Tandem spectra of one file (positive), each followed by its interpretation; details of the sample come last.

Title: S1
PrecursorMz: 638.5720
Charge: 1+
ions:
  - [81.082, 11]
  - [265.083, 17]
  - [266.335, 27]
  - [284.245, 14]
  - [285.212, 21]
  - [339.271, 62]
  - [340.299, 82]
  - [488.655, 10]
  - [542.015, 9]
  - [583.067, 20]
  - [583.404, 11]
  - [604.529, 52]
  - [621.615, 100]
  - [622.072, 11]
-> Best ion formula, uncertain: C39H76NO5+. Much of the strong signal is not assigned to this ion. Observed at 35.1 min.

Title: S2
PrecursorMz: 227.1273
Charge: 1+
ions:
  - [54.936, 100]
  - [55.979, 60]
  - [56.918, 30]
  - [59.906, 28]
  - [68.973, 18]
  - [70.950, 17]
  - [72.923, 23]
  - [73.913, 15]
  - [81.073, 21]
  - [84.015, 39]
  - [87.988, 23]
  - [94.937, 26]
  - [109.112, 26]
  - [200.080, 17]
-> Best ion formula, uncertain: C12H19O4+. A better scan would help confirm this. Much of the strong signal is not assigned to this ion. Observed at 35.1 min.

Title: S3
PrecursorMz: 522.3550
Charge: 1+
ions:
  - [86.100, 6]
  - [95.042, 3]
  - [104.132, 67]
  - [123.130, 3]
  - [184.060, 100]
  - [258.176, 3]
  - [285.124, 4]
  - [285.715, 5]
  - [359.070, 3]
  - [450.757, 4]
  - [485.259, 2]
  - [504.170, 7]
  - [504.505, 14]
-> Best ion formula, uncertain: C26H53NO7P+. Estimated probability 0.54. Observed at 35.2 min.
Peaks: 184.060 = C8H10NO4+; 285.124 = C14H22O4P+

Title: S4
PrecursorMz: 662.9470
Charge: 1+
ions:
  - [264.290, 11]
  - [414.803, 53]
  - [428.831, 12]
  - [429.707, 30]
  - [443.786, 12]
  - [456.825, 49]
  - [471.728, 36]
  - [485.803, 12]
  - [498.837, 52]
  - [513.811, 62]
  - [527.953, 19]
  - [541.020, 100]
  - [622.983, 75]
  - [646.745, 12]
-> Likely inorganic or metal-containing ion. Estimated probability 0.65. Observed at 35.1 min.

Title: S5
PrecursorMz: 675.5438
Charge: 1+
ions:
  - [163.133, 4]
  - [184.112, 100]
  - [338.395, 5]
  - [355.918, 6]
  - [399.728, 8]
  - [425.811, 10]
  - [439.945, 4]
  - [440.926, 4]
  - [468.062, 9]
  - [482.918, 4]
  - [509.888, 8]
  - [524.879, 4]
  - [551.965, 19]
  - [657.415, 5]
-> Best ion formula, uncertain: C37H76N2O6P+. Estimated probability 0.71. Observed at 35.0 min.
Peaks: 184.112 = C13H14N+

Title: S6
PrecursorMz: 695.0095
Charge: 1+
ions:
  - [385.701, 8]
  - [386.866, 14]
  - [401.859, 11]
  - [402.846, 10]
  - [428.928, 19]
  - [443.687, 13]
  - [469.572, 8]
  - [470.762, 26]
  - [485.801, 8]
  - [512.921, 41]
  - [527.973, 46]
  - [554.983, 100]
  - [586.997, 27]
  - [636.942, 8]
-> Likely inorganic or metal-containing ion. Estimated probability 0.65. Observed at 35.1 min.

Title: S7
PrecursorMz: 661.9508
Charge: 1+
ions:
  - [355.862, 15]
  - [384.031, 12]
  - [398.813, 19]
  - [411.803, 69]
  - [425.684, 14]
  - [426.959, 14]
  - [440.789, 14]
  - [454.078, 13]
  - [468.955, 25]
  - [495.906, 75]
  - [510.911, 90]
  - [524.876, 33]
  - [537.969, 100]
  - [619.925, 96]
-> Likely inorganic or metal-containing ion. Estimated probability 0.65. Observed at 35.1 min.

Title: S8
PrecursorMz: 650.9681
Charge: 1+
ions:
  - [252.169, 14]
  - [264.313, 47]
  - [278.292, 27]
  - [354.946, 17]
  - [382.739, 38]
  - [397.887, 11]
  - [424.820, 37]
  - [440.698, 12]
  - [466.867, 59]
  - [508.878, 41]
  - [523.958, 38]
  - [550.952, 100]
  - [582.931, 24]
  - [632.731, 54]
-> Likely inorganic or metal-containing ion. Estimated probability 0.65. Observed at 35.0 min.

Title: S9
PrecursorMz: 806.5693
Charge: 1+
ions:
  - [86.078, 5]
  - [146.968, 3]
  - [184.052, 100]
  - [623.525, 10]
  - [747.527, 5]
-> Likely the lipid PC 38:6 (C46H80NO8P, [M+H]+). Estimated probability 0.75. Observed at 35.1 min.

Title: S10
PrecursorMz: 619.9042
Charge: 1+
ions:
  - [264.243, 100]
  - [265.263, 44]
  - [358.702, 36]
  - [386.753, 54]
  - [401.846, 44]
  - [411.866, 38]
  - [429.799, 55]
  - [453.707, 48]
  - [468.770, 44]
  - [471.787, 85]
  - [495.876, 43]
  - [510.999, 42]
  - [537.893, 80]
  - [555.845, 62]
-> Likely inorganic or metal-containing ion. Estimated probability 0.65. Observed at 35.1 min.

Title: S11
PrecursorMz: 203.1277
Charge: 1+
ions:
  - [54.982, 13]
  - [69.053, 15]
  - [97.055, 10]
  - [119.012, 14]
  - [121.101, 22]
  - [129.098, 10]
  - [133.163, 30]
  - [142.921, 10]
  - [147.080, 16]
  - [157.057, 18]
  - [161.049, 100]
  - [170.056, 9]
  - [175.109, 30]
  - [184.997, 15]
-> Best ion formula, uncertain: C10H19O4+. Much of the strong signal is not assigned to this ion. Observed at 34.9 min.

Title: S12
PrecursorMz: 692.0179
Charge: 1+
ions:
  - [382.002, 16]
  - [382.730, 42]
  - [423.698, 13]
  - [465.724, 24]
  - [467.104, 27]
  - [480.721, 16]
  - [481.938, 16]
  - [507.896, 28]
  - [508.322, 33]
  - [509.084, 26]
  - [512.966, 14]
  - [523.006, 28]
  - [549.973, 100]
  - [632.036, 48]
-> Likely inorganic or metal-containing ion. Estimated probability 0.65. Observed at 35.1 min.

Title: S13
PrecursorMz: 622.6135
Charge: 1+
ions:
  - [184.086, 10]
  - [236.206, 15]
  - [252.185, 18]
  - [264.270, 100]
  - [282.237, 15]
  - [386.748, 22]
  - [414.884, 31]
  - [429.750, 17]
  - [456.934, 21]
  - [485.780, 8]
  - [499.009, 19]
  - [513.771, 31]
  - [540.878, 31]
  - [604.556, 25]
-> Best ion formula, uncertain: C40H80NO3+. Much of the strong signal is not assigned to this ion. Observed at 35.0 min.

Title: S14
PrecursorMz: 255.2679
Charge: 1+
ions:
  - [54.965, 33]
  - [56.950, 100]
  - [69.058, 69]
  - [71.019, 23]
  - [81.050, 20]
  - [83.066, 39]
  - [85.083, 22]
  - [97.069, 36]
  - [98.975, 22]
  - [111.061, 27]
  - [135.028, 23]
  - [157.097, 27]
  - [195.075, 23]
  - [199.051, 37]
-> No annotation. Observed at 34.9 min.

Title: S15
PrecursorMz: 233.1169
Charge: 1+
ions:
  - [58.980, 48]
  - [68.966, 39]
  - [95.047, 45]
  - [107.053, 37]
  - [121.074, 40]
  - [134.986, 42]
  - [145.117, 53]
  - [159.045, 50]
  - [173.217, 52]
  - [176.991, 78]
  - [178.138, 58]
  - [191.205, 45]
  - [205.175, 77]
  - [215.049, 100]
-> No annotation. Observed at 35.0 min.

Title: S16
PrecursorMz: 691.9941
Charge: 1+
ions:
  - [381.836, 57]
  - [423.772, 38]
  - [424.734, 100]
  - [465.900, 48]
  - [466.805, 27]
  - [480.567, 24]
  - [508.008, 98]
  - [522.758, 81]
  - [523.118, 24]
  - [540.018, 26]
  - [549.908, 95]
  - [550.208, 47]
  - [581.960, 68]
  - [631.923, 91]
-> Likely inorganic or metal-containing ion. Estimated probability 0.65. Observed at 35.2 min.

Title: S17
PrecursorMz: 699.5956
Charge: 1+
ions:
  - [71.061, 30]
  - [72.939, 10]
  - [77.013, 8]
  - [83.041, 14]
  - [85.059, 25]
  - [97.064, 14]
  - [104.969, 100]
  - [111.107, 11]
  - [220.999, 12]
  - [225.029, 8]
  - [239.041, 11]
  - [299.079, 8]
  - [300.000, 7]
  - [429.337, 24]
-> Best ion formula, uncertain: C42H83O5S+. A better scan would help confirm this. Much of the strong signal is not assigned to this ion. Observed at 35.1 min.

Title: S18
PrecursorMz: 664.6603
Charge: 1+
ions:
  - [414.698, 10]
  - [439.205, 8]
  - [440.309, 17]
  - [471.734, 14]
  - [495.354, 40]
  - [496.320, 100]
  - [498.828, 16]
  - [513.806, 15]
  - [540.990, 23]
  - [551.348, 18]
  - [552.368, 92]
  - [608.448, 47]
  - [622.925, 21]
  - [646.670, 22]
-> Best ion formula, uncertain: C43H86NO3+. Another ion of the same compound would help confirm this. Much of the strong signal is not assigned to this ion. Observed at 35.0 min.

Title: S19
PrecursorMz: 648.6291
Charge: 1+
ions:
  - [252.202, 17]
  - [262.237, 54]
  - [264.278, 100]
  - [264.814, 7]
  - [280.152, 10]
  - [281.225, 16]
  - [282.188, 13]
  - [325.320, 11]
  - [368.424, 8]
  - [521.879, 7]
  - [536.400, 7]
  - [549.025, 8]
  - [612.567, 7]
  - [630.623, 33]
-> Best ion formula, uncertain: C42H82NO3+. Observed at 34.9 min.

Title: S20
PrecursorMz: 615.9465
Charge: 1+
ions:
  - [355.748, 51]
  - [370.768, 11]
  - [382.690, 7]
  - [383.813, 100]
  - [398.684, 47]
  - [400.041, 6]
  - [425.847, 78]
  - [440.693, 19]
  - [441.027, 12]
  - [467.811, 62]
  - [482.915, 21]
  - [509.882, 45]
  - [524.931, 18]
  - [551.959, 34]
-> Likely inorganic or metal-containing ion. Estimated probability 0.65. Observed at 34.9 min.

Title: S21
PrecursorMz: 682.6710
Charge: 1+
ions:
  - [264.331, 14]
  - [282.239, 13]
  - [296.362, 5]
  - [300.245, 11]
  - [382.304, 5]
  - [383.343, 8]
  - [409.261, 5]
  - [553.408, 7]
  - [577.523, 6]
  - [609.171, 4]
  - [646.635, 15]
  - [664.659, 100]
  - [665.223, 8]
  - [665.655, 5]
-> Likely the lipid Cer 43:0;O3 (C43H87NO4, [M+H]+). Estimated probability 0.74. Observed at 34.9 min.
Peaks: 664.659 = C43H86NO3+

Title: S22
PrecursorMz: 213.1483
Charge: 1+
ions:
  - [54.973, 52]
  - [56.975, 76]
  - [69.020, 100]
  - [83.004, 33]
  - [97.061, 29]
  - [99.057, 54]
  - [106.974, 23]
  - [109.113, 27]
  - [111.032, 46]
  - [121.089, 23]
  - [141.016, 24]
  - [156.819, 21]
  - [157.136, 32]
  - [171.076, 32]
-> Not annotated. Observed at 35.0 min.

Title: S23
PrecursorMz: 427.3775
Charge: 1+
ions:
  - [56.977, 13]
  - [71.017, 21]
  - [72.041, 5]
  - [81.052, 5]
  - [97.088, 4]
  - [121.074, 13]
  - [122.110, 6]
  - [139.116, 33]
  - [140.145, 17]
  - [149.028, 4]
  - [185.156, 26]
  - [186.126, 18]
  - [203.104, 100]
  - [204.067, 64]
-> Best ion formula, uncertain: C26H51O4+. A better scan would help confirm this. Much of the strong signal is not assigned to this ion. Observed at 35.1 min.

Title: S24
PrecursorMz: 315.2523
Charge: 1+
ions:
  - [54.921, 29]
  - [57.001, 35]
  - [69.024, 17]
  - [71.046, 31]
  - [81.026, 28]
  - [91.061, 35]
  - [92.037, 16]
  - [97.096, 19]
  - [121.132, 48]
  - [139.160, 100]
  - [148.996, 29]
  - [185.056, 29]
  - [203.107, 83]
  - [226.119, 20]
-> Best ion formula, uncertain: C18H35O4+. A better scan would help confirm this. Much of the strong signal is not assigned to this ion. Observed at 35.1 min.

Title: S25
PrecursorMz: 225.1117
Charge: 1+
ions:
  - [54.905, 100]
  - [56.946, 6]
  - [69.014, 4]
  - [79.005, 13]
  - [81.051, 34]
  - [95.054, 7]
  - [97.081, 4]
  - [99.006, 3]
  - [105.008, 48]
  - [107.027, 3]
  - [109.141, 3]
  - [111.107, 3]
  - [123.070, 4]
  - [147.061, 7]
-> Best ion formula, uncertain: C12H17O4+. A better scan would help confirm this. Much of the strong signal is not assigned to this ion. Observed at 35.1 min.

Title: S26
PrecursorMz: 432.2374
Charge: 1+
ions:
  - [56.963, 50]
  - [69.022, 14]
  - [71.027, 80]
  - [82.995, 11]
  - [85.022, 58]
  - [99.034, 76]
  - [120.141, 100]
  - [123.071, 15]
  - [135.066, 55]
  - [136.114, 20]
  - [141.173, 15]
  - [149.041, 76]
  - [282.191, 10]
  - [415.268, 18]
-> Best ion formula, uncertain: C24H34NO6+. A better scan would help confirm this. Much of the strong signal is not assigned to this ion. Observed at 35.2 min.

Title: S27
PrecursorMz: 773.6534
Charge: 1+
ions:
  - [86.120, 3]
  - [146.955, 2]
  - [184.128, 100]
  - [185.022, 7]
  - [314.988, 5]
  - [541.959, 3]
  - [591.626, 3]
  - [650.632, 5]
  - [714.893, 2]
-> Best ion formula, uncertain: C44H90N2O6P+. A better scan would help confirm this. Much of the strong signal is not assigned to this ion. Observed at 35.0 min.

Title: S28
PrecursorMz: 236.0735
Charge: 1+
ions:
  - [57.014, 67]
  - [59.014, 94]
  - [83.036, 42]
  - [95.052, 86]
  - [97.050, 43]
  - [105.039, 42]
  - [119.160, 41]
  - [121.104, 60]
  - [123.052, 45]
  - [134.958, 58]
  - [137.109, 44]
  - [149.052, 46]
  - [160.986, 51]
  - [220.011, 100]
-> Best ion formula, uncertain: C12H14NO2S+. A better scan would help confirm this. Much of the strong signal is not assigned to this ion. Observed at 35.1 min.

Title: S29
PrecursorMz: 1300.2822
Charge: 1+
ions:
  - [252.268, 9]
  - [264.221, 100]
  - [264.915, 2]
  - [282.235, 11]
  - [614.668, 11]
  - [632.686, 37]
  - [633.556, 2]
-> Composition C84H167N2O6+; not identified further. A better scan would help confirm this. Observed at 35.1 min.

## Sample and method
Sample origin: Homo sapiens
MS platform: Orbitrap Eclipse
Study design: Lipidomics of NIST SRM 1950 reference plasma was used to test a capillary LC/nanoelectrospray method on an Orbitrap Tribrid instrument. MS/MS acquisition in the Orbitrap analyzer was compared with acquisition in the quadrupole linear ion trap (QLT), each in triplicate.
Method: MS/MS in quadrupole linear ion trap
Material: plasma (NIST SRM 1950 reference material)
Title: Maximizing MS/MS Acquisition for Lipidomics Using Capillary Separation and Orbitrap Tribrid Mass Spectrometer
Tags: lipidomics, nanoLC, tribrid instrument
MassIVE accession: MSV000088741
